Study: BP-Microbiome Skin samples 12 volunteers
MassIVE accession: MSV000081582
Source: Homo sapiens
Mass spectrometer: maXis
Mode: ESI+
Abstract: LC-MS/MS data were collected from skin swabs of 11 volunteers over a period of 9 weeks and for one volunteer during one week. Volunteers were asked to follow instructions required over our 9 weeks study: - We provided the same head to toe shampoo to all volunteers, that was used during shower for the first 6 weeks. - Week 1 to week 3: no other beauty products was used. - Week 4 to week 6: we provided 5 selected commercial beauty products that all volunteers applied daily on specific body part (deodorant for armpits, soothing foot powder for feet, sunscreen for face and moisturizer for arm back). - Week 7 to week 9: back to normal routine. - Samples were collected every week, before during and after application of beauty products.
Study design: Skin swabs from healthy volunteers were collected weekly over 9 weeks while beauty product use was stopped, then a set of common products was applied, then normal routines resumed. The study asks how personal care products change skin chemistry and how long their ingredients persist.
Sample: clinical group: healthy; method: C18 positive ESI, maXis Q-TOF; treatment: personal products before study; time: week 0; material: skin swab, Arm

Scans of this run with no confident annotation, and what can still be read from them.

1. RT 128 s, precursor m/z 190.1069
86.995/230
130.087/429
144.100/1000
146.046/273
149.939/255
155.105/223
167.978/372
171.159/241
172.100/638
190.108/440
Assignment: The ion is C8H16NO4+. Some main peaks are unassigned, so the spectrum may be mixed.

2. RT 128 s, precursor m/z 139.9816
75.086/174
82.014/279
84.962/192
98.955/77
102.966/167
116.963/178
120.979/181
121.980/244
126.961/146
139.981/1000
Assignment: Likely inorganic or metal-containing ion. A better scan would help confirm this. Estimated probability 0.67.

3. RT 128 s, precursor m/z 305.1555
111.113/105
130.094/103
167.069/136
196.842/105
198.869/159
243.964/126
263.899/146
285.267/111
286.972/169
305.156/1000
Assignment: Best ion formula, uncertain: C12H26NaO7+. Another ion of the same compound would help confirm this.

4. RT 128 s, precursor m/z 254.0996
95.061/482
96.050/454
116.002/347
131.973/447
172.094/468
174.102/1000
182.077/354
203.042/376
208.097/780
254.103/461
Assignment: Best ion formula, uncertain: C10H17NNaO5+. Another ion of the same compound would help confirm this. Some main peaks are unassigned, so the spectrum may be mixed.

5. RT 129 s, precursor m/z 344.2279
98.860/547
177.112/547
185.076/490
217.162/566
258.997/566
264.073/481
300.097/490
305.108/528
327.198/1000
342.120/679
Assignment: The ion is C14H34NO8+. A better scan would help confirm this. Some main peaks are unassigned, so the spectrum may be mixed.

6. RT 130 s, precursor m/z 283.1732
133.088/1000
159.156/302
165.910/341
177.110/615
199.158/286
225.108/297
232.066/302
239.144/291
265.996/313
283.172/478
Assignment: The ion is C12H27O7+. A better scan would help confirm this. Some main peaks are unassigned, so the spectrum may be mixed.

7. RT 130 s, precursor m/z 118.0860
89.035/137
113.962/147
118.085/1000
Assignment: Best ion formula, uncertain: C5H12NO2+. A better scan would help confirm this.

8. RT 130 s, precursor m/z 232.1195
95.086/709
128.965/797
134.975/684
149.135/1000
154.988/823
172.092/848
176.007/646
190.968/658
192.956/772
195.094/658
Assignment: Best ion formula, uncertain: C10H18NO5+. A better scan would help confirm this. Some main peaks are unassigned, so the spectrum may be mixed.

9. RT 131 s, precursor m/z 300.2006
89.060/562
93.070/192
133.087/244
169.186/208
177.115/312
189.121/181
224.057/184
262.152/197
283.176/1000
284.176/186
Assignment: The ion is C12H30NO7+. A better scan would help confirm this. Some main peaks are unassigned, so the spectrum may be mixed.

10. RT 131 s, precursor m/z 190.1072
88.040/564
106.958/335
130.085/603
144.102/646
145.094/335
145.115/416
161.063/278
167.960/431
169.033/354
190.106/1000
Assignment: The ion is C8H16NO4+. Some main peaks are unassigned, so the spectrum may be mixed.

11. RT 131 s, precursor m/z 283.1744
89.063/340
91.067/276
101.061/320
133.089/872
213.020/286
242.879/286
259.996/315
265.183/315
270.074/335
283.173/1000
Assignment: The ion is C12H27O7+. A better scan would help confirm this. Some main peaks are unassigned, so the spectrum may be mixed.

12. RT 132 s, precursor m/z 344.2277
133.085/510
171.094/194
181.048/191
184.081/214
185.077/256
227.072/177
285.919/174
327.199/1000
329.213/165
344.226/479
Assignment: The ion is C14H34NO8+. A better scan would help confirm this.

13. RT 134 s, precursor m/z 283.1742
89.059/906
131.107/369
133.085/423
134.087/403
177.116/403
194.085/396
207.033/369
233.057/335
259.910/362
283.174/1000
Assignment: The ion is C12H27O7+. A better scan would help confirm this. Some main peaks are unassigned, so the spectrum may be mixed.

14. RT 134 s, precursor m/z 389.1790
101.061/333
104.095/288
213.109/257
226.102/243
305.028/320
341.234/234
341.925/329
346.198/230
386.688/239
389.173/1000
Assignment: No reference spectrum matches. No formula scored well. By mass alone: 101.061 C5H9O2+.

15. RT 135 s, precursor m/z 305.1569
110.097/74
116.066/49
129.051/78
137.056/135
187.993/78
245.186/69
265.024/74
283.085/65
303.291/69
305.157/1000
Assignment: The ion is C12H26NaO7+. Another ion of the same compound would help confirm this.

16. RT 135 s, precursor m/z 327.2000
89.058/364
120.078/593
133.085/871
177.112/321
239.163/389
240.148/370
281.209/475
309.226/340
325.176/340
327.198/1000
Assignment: Tentatively heptaethylene glycol, OCCOCCOCCOCCOCCOCCOCCO (C14H30O8, [M+H]+).

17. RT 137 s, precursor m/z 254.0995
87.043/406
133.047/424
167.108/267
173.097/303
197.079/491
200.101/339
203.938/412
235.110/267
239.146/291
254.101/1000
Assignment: Best ion formula, uncertain: C10H17NNaO5+. Another ion of the same compound would help confirm this.

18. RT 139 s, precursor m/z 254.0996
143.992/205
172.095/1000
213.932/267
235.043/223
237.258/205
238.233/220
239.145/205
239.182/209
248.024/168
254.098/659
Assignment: Best ion formula, uncertain: C10H17NNaO5+. Another ion of the same compound would help confirm this. Some main peaks are unassigned, so the spectrum may be mixed.

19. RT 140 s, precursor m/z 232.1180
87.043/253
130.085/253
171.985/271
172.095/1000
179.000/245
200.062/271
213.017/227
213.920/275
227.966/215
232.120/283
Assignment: The ion is C10H18NO5+. A better scan would help confirm this. Some main peaks are unassigned, so the spectrum may be mixed.

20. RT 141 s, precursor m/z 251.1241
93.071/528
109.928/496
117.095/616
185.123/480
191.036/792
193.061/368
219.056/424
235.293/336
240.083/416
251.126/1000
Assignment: Best ion formula, uncertain: C12H20NaO4+. A better scan would help confirm this. Some main peaks are unassigned, so the spectrum may be mixed.

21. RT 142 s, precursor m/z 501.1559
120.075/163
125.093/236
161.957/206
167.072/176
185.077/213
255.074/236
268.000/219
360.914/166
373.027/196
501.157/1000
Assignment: Best ion formula, uncertain: C20H30NaO13+. Another ion of the same compound would help confirm this.

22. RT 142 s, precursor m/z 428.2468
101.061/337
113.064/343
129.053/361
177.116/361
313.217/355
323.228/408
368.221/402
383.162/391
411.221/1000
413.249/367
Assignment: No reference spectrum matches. No formula scored well. Precursor loses NH3 to 411.221. By mass alone: 101.061 C5H9O2+.

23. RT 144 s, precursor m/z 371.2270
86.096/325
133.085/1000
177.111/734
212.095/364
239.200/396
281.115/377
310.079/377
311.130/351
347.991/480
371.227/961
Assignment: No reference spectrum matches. No formula scored well. By mass alone: 86.096 C5H12N+. Often a marker: 86.096 (leucine or isoleucine immonium); isomers are possible.

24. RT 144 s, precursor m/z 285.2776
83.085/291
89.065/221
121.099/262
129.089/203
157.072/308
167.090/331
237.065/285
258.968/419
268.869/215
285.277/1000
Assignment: The ion is C18H37O2+. A better scan would help confirm this.

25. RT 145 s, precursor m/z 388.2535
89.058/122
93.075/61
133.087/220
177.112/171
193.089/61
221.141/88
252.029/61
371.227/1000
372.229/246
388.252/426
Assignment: Best ion formula, uncertain: C16H38NO9+. A better scan would help confirm this. Estimated probability 0.74.
Fragment ions: 177.112: C8H17O4+ | 371.227: C16H35O9+ loss of NH3 | 388.252: C16H38NO9+ precursor

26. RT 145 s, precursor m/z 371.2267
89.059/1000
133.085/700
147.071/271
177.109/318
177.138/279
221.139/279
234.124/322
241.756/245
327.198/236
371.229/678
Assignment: Best ion formula, uncertain: C16H35O9+. Some main peaks are unassigned, so the spectrum may be mixed.

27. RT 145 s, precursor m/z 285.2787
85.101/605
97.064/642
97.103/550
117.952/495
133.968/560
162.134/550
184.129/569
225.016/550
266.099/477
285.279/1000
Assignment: Likely formula C18H36O2 ([M+H]+, ion C18H37O2+). Some main peaks are unassigned, so the spectrum may be mixed.

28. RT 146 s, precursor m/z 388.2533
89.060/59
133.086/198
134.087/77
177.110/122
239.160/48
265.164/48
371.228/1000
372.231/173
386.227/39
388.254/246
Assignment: Likely Octaethylene glycol, OCCOCCOCCOCCOCCOCCOCCOCCO (C16H34O9, [M+NH4]+). A better scan would help confirm this. Estimated probability 0.78.
Structure candidates for C16H34O9 [M+NH4]+, most likely first: Octaethylene glycol, OCCOCCOCCOCCOCCOCCOCCOCCO: 0.78 | not listed: 0.22
Fragment ions: 89.060: C4H9O2+ | 133.086: C6H13O3+ | 371.228: C16H35O9+ loss of NH3 | 388.254: C16H38NO9+ precursor

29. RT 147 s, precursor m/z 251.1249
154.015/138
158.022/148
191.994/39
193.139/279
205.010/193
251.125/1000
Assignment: Best ion formula, uncertain: C12H20NaO4+. A better scan would help confirm this.

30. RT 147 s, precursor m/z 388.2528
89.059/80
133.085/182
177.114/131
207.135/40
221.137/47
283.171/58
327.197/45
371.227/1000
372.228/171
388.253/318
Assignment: Likely Octaethylene glycol, OCCOCCOCCOCCOCCOCCOCCOCCO (C16H34O9, [M+NH4]+). A better scan would help confirm this. Estimated probability 0.78.
Structure candidates for C16H34O9 [M+NH4]+, most likely first: Octaethylene glycol, OCCOCCOCCOCCOCCOCCOCCOCCO: 0.78 | not listed: 0.22
Fragment ions: 89.059: C4H9O2+ | 133.085: C6H13O3+ | 371.227: C16H35O9+ loss of NH3 | 388.253: C16H38NO9+ precursor
